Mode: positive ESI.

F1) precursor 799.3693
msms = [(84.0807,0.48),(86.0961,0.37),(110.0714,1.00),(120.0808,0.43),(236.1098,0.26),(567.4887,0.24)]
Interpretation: Formula: undetermined. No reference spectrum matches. The spectrum may be mixed. Eluted at 16.7 min. CE 50.

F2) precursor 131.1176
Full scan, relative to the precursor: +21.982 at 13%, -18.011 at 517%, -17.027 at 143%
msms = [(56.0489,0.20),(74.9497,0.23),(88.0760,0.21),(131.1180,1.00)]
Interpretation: Ion C6H15N2O+, likely [M+H]+ of C6H14N2O; structure open. (p = 0.82). Eluted at 16.7 min. CE 50.
Peak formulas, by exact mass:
56.0489: C3H6N+ loss of C3H9NO
88.0760: C4H10NO+ loss of C2H5N
131.1180: C6H15N2O+ precursor
Candidates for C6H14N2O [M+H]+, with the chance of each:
1-Piperazineethanol, OCCN1CCNCC1 (0.09)
2-piperazin-2-ylethanol, OCCC1CNCCN1 (0.03)
none of these (0.88)

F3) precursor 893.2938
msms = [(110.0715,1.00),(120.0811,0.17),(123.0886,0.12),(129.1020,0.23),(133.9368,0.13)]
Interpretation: Formula: undetermined. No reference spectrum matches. The spectrum may be mixed. Eluted at 16.7 min. CE 50.

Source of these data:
Mass spectrometer: Thermo Orbitrap Exploris 240
This injection: run type: blank
Project: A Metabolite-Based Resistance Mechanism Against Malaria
